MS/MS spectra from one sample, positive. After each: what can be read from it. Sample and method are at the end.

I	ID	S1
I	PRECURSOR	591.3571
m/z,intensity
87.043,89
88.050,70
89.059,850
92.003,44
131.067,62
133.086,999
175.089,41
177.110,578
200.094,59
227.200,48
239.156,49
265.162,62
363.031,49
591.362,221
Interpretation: Likely HO-PEG13-OH, OCCOCCOCCOCCOCCOCCOCCOCCOCCOCCOCCOCCOCCO (C26H54O14, [M+H]+). This scan alone may not settle the call. (p = 0.76). RT = 1.1 min.
Peak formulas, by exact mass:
  m/z 87.043 C4H7O2+
  m/z 89.059 C4H9O2+
  m/z 133.086 C6H13O3+
  m/z 227.200 C14H27O2+
  m/z 591.362 C26H55O14+ (precursor)
Candidates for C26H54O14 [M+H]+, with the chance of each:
  HO-PEG13-OH, OCCOCCOCCOCCOCCOCCOCCOCCOCCOCCOCCOCCOCCO (76%)
  other (24%)

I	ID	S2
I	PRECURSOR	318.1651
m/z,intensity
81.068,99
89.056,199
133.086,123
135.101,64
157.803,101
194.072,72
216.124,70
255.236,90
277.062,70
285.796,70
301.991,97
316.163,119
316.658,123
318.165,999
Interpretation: No confident match or formula. RT = 1.3 min

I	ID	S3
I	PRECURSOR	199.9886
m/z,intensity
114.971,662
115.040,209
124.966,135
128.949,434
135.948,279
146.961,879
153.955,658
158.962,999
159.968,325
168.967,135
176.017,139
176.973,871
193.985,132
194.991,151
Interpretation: Likely inorganic or metal-containing ion. (p = 0.80). RT = 1.5 min

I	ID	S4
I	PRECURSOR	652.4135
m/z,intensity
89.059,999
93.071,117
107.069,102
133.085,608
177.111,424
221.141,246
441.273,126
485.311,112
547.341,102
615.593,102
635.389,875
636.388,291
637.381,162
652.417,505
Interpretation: Formula candidates: C34H58N3O9+, score 0.19. RT = 1.6 min

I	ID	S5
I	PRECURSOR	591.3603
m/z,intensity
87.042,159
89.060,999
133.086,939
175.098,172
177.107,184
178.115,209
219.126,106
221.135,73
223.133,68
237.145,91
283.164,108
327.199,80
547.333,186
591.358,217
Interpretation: Likely HO-PEG13-OH, OCCOCCOCCOCCOCCOCCOCCOCCOCCOCCOCCOCCOCCO (C26H54O14, [M+H]+). (p = 0.83). RT = 1.0 min.
Peak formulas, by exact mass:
  m/z 89.060 C4H9O2+
  m/z 133.086 C6H13O3+
  m/z 223.133 C13H19O3+
  m/z 327.199 C14H31O8+
  m/z 547.333 C24H51O13+
  m/z 591.358 C26H55O14+ (precursor)
Candidates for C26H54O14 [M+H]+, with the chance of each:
  HO-PEG13-OH, OCCOCCOCCOCCOCCOCCOCCOCCOCCOCCOCCOCCOCCO (83%)
  other (17%)

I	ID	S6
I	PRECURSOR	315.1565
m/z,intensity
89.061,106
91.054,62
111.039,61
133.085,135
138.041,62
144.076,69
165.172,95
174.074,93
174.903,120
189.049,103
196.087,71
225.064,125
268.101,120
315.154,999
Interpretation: Not annotated. RT = 1.3 min

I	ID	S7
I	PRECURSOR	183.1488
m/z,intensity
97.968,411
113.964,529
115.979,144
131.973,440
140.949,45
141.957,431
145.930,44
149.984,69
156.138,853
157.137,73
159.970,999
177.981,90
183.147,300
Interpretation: Likely formula C10H18N2O ([M+H]+, ion C10H19N2O+). Some main peaks are unassigned, so the spectrum may be mixed. RT = 1.7 min

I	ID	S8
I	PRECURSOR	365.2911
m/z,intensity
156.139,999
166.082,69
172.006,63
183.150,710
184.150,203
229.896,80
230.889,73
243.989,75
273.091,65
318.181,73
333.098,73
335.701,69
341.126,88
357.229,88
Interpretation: The ion is C20H37N4O2+. This scan alone may not settle the call. RT = 1.3 min

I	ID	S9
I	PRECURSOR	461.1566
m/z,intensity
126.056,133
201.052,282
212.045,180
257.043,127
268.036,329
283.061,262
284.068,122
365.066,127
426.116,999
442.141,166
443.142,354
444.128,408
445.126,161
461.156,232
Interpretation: Neutral losses: NH3 to 444.128, H2O to 443.142, H2O + NH3 to 426.116. RT = 1.0 min

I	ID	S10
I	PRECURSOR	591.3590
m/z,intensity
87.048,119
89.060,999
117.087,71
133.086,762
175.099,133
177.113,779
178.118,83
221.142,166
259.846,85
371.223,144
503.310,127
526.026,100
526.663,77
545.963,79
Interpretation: Likely HO-PEG13-OH, OCCOCCOCCOCCOCCOCCOCCOCCOCCOCCOCCOCCOCCO (C26H54O14, [M+H]+). This scan alone may not settle the call. (p = 0.75). RT = 1.1 min.
Peak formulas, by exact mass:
  m/z 89.060 C4H9O2+
  m/z 133.086 C6H13O3+
Candidates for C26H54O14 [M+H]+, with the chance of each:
  HO-PEG13-OH, OCCOCCOCCOCCOCCOCCOCCOCCOCCOCCOCCOCCOCCO (75%)
  other (25%)

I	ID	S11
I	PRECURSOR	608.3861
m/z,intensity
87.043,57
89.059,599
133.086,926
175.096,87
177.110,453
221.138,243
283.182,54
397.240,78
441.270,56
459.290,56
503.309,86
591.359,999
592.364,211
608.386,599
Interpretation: Likely HO-PEG13-OH, OCCOCCOCCOCCOCCOCCOCCOCCOCCOCCOCCOCCOCCO (C26H54O14, [M+NH4]+). (p = 0.84). RT = 1.3 min.
Peak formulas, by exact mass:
  m/z 87.043 C4H7O2+
  m/z 89.059 C4H9O2+
  m/z 133.086 C6H13O3+
  m/z 175.096 C8H15O4+
  m/z 221.138 C10H21O5+
  m/z 591.359 C26H55O14+
  m/z 608.386 C26H58NO14+ (precursor)
Candidates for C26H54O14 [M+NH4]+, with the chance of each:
  HO-PEG13-OH, OCCOCCOCCOCCOCCOCCOCCOCCOCCOCCOCCOCCOCCO (84%)
  other (16%)

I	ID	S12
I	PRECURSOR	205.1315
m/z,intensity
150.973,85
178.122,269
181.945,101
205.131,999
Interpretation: The ion is C10H18N2NaO+. This scan alone may not settle the call. RT = 1.7 min

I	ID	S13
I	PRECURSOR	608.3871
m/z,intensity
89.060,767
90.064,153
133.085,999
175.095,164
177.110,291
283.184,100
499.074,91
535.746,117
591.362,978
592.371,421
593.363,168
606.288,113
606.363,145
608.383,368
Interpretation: C26H54O14, seen as [M+NH4]+; assigned to HO-PEG13-OH, OCCOCCOCCOCCOCCOCCOCCOCCOCCOCCOCCOCCOCCO. RT = 1.0 min

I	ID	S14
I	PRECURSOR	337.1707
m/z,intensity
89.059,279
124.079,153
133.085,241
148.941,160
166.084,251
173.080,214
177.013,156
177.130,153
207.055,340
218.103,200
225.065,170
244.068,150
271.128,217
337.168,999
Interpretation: No confident match or formula. RT = 1.7 min

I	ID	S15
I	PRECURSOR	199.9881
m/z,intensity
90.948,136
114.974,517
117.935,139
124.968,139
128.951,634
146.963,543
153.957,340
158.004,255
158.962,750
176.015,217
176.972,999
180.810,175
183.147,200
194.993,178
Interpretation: Likely inorganic or metal-containing ion. (p = 0.80). RT = 1.5 min

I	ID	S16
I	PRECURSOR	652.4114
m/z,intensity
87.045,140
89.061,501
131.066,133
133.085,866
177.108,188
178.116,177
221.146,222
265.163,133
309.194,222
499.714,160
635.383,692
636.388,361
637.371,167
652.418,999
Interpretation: Neutral losses: NH3 to 635.383. RT = 1.5 min

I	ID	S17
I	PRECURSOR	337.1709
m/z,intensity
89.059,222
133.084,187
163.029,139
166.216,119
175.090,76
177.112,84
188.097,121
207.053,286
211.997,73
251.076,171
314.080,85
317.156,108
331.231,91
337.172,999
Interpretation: Unknown. RT = 1.7 min

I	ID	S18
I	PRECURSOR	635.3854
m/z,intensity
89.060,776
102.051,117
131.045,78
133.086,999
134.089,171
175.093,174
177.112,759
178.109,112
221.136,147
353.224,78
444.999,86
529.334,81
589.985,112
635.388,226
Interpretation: Likely HO-PEG14-OH, OCCOCCOCCOCCOCCOCCOCCOCCOCCOCCOCCOCCOCCOCCO (C28H58O15, [M+H]+). Class: Organooxygen compounds. (p = 0.83). RT = 1.6 min.
Peak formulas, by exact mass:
  m/z 89.060 C4H9O2+
  m/z 133.086 C6H13O3+
  m/z 177.112 C8H17O4+
  m/z 221.136 C10H21O5+
  m/z 635.388 C28H59O15+ (precursor)
Candidates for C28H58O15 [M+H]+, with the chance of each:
  HO-PEG14-OH, OCCOCCOCCOCCOCCOCCOCCOCCOCCOCCOCCOCCOCCOCCO (83%)
  COC(COCCO)COCC(COCC(COCC(COCC(COCC(COCCO)OC)OC)OC)OC)OC (4%)
  other (13%)

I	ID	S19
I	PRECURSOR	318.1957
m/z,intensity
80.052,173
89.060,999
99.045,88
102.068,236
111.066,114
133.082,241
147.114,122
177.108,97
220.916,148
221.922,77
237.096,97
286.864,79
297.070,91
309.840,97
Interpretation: Not annotated. RT = 1.6 min

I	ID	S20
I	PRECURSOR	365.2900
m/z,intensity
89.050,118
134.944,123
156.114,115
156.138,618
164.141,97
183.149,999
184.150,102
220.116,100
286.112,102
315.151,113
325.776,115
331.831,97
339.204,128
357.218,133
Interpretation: The ion is C20H37N4O2+. This scan alone may not settle the call. (p = 0.93). RT = 1.4 min.
Peak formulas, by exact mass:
  m/z 156.138 C9H18NO+
  m/z 183.149 C10H19N2O+

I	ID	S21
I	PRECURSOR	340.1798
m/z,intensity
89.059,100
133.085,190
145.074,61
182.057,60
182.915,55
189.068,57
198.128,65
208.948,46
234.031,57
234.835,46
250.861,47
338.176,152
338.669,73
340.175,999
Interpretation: No annotation. RT = 1.5 min

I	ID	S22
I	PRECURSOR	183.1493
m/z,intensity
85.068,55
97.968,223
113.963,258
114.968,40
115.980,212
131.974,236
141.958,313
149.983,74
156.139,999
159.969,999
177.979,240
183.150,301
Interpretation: Likely inorganic or metal-containing ion. This scan alone may not settle the call. (p = 0.75). RT = 1.7 min

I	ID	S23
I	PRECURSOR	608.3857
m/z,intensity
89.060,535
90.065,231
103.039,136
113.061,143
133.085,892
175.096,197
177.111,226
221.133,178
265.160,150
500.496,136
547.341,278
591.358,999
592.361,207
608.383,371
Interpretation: C26H54O14, seen as [M+NH4]+; assigned to HO-PEG13-OH, OCCOCCOCCOCCOCCOCCOCCOCCOCCOCCOCCOCCOCCO. This scan alone may not settle the call. (p = 0.93). RT = 1.1 min.
Peak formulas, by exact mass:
  m/z 89.060 C4H9O2+
  m/z 103.039 C4H7O3+
  m/z 133.085 C6H13O3+
  m/z 175.096 C8H15O4+
  m/z 177.111 C8H17O4+
  m/z 591.358 C26H55O14+
  m/z 608.383 C26H58NO14+ (precursor)
Candidates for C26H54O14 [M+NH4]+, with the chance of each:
  HO-PEG13-OH, OCCOCCOCCOCCOCCOCCOCCOCCOCCOCCOCCOCCOCCO (93%)
  other (7%)

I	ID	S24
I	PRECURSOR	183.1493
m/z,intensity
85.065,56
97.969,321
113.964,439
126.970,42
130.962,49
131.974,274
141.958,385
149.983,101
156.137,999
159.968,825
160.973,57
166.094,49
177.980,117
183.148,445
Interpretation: Likely formula C10H18N2O ([M+H]+, ion C10H19N2O+). Some main peaks are unassigned, so the spectrum may be mixed. RT = 1.7 min

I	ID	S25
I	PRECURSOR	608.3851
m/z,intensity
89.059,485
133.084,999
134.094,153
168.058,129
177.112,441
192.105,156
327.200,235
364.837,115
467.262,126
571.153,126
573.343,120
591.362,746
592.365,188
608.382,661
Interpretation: The ion is C26H58NO14+. This scan alone may not settle the call. RT = 1.0 min

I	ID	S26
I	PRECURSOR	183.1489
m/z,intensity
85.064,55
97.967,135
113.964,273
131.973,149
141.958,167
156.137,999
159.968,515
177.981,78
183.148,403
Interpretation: Likely formula C10H18N2O ([M+H]+, ion C10H19N2O+). RT = 1.1 min

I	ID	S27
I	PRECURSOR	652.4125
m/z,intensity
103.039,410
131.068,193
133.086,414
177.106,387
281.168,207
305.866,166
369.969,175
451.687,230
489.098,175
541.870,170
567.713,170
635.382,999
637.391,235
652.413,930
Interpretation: [M+NH4]+ of C28H58O15; best candidate, uncertain: HO-PEG14-OH, OCCOCCOCCOCCOCCOCCOCCOCCOCCOCCOCCOCCOCCOCCO. Some main peaks are unassigned, so the spectrum may be mixed. RT = 1.5 min

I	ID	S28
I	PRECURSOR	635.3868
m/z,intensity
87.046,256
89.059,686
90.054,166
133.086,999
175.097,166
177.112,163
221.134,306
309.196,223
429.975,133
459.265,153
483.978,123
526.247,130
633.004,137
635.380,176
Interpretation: The ion is C28H59O15+. This scan alone may not settle the call. RT = 1.6 min

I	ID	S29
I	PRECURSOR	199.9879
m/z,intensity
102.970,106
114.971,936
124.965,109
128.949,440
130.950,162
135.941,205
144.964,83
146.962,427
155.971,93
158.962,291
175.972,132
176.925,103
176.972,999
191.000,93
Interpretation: Likely inorganic or metal-containing ion. (p = 0.80). RT = 1.5 min

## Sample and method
Sample origin: Homo sapiens
Mass spectrometer: maXis
Material: feces (swab extract)
Extract: 90% ethanol
Method: RP C18 LC-MS/MS positive, maXis qTOF
Title: AMG 500 antibiotics 09222016
Tags: Fecal, American Gut, antibiotic
Accession: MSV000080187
